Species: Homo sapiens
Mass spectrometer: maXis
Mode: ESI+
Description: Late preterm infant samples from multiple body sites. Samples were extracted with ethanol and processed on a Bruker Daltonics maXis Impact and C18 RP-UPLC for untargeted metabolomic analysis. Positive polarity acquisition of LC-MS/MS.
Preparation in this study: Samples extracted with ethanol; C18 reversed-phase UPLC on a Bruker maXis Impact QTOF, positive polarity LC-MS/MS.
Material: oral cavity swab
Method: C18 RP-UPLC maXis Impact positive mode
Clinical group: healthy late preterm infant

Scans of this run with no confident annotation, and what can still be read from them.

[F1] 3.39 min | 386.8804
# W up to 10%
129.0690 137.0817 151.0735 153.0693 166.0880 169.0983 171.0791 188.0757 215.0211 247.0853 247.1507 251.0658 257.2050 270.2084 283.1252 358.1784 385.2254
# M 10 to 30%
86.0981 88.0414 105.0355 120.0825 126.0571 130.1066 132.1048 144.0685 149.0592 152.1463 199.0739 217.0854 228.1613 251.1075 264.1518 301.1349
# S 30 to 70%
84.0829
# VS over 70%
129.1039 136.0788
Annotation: Small ions: 126.0571 C6H8NO2+, 88.0414 C3H6NO2+, 86.0981 C5H12N+. Formula: undetermined. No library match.

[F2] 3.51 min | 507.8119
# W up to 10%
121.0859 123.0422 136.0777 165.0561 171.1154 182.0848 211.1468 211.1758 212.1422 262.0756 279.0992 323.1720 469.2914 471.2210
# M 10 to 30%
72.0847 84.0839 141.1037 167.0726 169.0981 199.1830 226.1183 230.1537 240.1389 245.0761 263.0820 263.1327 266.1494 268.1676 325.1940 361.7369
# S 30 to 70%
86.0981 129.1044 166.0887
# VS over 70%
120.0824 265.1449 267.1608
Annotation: Small ions: 129.1044 C6H13N2O+, 86.0981 C5H12N+. Formula: undetermined. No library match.

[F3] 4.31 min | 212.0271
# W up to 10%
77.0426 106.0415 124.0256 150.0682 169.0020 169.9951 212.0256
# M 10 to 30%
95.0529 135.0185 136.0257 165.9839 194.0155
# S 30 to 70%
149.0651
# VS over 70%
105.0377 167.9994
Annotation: Precursor loses H2O to 194.0155, C2H6O to 165.9839. Formula: undetermined. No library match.

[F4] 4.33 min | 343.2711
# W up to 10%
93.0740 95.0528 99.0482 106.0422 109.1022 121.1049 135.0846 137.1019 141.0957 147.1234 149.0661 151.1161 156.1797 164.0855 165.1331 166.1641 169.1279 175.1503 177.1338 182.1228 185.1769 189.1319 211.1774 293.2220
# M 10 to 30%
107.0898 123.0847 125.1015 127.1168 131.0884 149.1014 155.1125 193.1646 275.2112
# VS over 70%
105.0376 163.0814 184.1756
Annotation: Precursor loses C5H8 to 275.2112. Small ions: 109.1022 C8H13+. Formula: undetermined. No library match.

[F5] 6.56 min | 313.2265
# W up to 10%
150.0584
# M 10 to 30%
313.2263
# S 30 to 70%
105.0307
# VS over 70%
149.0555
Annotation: Best ion formula, uncertain: C18H31O4+. The selected precursor is its M+2 isotope peak.

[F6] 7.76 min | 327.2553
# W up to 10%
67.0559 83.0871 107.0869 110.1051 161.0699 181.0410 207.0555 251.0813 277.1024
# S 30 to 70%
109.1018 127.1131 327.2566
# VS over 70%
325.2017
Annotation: The ion is C19H35O4+. This scan alone may not settle the call. Confidence 0.95.

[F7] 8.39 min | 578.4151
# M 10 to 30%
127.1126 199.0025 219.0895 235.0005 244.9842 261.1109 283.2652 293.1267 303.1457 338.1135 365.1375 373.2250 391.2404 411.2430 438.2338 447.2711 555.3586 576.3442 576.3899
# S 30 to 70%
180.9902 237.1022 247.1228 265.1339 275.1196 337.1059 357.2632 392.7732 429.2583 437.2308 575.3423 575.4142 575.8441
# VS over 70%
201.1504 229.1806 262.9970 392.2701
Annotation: Candidate ion formulas, none certain: C30H61NO7P+, score 0.11. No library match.

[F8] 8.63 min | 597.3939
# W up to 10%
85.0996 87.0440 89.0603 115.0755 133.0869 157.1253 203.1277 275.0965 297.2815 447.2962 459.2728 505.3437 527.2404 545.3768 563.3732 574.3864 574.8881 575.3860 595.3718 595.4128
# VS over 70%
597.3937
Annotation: Small ions: 89.0603 C4H9O2+, 87.0440 C4H7O2+, 85.0996 C6H13+. Formula: undetermined. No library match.
